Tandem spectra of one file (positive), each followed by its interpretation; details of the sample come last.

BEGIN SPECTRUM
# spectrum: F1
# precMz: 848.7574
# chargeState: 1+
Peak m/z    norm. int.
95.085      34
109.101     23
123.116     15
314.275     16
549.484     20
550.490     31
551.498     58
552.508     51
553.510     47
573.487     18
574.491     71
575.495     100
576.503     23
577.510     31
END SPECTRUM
Ion formula C53H100NO6+; adduct and structure open. What was isolated is the M+2 isotope of that ion. Elutes at 27.2 min.

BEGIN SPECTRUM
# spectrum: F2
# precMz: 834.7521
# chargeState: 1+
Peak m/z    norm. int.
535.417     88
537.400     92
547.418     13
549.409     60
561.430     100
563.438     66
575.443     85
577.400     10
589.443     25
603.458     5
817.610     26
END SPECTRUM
Ion formula C52H100NO6+; adduct and structure open. A better scan would help confirm this. Some main peaks are unassigned, so the spectrum may be mixed. Elutes at 27.2 min.

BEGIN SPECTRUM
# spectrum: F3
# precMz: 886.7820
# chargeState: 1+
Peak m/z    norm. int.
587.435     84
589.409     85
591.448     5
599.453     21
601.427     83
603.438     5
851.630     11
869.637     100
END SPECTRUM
Best ion formula, uncertain: C56H104NO6+. Some main peaks are unassigned, so the spectrum may be mixed. Elutes at 27.3 min.

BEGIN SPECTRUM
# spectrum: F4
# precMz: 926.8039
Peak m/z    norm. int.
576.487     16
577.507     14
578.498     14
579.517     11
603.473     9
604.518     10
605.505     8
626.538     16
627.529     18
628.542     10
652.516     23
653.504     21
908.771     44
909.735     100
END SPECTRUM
Best ion formula, uncertain: C59H106NO6+. What was isolated is the M+2 isotope of that ion. Elutes at 27.3 min.

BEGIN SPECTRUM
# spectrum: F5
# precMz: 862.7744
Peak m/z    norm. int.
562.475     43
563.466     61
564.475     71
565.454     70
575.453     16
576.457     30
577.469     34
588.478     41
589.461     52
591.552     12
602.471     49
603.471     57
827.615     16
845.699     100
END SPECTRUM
Best ion formula, uncertain: C54H102NO6+. What was isolated is the M+2 isotope of that ion. Elutes at 27.3 min.

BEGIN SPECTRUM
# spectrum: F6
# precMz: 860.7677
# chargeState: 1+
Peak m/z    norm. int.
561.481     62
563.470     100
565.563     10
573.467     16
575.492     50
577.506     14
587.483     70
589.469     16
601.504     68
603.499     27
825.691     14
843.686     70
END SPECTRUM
Ion formula C54H102NO6+; adduct and structure open. A better scan would help confirm this. Elutes at 27.3 min.

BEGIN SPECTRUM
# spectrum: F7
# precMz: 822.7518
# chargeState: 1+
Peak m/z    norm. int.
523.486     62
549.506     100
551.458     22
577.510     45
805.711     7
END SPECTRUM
Best ion formula, uncertain: C51H100NO6+. A better scan would help confirm this. Elutes at 27.4 min.

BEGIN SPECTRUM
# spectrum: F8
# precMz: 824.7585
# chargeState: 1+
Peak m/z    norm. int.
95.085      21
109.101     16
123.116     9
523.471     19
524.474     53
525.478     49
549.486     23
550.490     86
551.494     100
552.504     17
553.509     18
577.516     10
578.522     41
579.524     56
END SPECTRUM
Low-mass fragments fit 123.116 C9H15+, 109.101 C8H13+, 95.085 C7H11+. Elutes at 27.4 min.

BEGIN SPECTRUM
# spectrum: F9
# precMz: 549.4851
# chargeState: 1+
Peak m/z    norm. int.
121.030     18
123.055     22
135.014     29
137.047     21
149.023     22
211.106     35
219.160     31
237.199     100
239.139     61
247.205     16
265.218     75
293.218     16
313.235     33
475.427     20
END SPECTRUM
Ion formula C35H65O4+; adduct and structure open. A better scan would help confirm this. Elutes at 27.4 min.

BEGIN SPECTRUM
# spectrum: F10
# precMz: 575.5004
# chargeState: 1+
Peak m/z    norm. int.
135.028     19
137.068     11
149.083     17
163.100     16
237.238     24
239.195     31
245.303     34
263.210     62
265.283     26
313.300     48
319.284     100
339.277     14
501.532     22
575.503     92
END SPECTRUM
Ion formula C37H67O4+; adduct and structure open. A better scan would help confirm this. Some main peaks are unassigned, so the spectrum may be mixed. Elutes at 27.5 min.

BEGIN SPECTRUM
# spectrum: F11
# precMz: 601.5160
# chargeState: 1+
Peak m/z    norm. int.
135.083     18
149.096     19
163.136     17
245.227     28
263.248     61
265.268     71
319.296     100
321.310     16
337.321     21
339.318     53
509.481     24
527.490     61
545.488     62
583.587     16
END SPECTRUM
Best ion formula, uncertain: C39H69O4+. A better scan would help confirm this. Some main peaks are unassigned, so the spectrum may be mixed. Elutes at 27.5 min.

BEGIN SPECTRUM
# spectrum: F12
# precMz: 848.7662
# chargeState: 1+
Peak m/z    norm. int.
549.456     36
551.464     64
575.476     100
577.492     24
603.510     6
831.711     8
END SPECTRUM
Best ion formula, uncertain: C53H102NO6+. A better scan would help confirm this. Some main peaks are unassigned, so the spectrum may be mixed. Elutes at 27.5 min.

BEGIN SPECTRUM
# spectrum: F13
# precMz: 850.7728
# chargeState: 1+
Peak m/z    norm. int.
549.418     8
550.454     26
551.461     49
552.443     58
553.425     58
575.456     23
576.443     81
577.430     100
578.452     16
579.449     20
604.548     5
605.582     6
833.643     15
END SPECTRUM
Best ion formula, uncertain: C53H102NO6+. What was isolated is the M+2 isotope of that ion. Elutes at 27.5 min.

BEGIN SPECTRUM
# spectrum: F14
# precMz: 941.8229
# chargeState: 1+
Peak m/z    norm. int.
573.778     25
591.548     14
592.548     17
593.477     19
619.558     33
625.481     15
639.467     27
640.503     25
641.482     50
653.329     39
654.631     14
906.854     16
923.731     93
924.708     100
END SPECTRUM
Best ion formula, uncertain: C59H109N2O6+. Another ion of the same compound would help confirm this. Elutes at 27.5 min.

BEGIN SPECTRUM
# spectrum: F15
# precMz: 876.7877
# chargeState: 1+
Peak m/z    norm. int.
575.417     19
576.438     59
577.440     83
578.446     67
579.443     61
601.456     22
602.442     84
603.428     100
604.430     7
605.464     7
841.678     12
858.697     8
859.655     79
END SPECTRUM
Best ion formula, uncertain: C55H104NO6+. What was isolated is the M+2 isotope of that ion. Elutes at 27.6 min.

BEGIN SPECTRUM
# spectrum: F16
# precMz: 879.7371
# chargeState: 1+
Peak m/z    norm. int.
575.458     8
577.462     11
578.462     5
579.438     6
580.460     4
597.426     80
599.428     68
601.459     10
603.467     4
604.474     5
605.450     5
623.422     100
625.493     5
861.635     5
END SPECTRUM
Ion formula C55H100NaO6+; adduct and structure open. A better scan would help confirm this. Elutes at 27.6 min.

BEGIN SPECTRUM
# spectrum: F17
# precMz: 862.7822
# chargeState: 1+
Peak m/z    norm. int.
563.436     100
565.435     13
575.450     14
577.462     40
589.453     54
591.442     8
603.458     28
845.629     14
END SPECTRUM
Ion formula C54H104NO6+; adduct and structure open. A better scan would help confirm this. Some main peaks are unassigned, so the spectrum may be mixed. Elutes at 27.6 min.

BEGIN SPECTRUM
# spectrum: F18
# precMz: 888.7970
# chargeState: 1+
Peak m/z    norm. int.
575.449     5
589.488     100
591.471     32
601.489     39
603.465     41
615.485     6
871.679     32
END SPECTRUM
Ion formula C56H106NO6+; adduct and structure open. A better scan would help confirm this. Some main peaks are unassigned, so the spectrum may be mixed. Elutes at 27.6 min.

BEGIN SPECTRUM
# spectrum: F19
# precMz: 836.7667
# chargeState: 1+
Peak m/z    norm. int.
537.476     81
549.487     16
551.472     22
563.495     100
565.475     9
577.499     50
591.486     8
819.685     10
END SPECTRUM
Ion formula C52H102NO6+; adduct and structure open. Elutes at 27.6 min.

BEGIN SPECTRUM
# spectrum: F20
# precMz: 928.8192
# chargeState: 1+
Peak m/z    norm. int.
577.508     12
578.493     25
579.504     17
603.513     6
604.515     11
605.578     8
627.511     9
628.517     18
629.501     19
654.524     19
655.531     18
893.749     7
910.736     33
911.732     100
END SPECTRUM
Best ion formula, uncertain: C59H108NO6+. What was isolated is the M+2 isotope of that ion. Elutes at 27.7 min.

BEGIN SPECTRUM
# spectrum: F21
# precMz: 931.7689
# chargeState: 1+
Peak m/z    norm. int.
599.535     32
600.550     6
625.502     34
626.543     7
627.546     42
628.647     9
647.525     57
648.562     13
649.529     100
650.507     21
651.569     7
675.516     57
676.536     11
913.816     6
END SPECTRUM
Ion formula C59H104NaO6+; adduct and structure open. A better scan would help confirm this. Elutes at 27.8 min.

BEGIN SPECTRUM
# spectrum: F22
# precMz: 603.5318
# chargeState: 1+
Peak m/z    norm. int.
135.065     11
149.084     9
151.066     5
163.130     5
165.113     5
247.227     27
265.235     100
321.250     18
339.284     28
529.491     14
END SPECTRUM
Best ion formula, uncertain: C39H71O4+. Some main peaks are unassigned, so the spectrum may be mixed. Elutes at 27.9 min.

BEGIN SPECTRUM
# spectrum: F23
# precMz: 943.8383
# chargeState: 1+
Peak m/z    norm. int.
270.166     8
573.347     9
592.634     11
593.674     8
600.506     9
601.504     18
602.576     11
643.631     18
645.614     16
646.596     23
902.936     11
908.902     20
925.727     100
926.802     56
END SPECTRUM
Best ion formula, uncertain: C59H111N2O6+. Another ion of the same compound would help confirm this. Elutes at 27.9 min.

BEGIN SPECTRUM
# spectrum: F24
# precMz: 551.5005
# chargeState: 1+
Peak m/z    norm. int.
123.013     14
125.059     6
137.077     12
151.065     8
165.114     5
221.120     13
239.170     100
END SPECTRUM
Ion formula C35H67O4+; adduct and structure open. A better scan would help confirm this. Elutes at 27.9 min.

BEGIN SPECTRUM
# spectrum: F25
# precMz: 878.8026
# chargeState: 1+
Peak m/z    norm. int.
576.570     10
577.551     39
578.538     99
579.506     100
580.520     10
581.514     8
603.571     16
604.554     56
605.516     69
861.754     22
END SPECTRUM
Best ion formula, uncertain: C55H106NO6+. What was isolated is the M+2 isotope of that ion. Elutes at 28.0 min.

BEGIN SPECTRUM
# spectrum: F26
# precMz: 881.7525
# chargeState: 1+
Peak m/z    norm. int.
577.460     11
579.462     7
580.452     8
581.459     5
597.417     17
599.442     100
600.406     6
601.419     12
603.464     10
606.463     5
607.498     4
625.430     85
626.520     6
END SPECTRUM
Ion formula C55H102NaO6+; adduct and structure open. A better scan would help confirm this. Elutes at 28.0 min.

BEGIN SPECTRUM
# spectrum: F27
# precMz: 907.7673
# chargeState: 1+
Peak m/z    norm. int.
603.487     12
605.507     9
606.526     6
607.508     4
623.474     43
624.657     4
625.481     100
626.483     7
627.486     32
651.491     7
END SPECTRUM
Likely formula C57H104O6 ([M+Na]+, ion C57H104NaO6+). Likely class: Glycerolipids. A better scan would help confirm this. (p = 0.91). Elutes at 28.0 min.
Fragment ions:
- m/z 605.507 C36H70NaO5+
- m/z 607.508 C39H68NaO3+
- m/z 625.481 C38H66NaO5+

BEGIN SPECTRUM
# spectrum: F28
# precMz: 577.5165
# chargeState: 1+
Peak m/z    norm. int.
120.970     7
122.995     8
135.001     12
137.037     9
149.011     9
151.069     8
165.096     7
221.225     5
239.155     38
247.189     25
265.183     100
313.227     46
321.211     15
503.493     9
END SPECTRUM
Ion formula C37H69O4+; adduct and structure open. A better scan would help confirm this. Some main peaks are unassigned, so the spectrum may be mixed. Elutes at 28.1 min.

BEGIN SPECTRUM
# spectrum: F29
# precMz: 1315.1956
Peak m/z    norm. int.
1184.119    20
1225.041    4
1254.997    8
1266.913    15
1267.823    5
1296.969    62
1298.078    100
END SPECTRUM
Ion formula C90H156NO4+; adduct and structure open. Another ion of the same compound would help confirm this. Elutes at 28.1 min.

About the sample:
Mass spectrometer: LTQ Velos ETD
Study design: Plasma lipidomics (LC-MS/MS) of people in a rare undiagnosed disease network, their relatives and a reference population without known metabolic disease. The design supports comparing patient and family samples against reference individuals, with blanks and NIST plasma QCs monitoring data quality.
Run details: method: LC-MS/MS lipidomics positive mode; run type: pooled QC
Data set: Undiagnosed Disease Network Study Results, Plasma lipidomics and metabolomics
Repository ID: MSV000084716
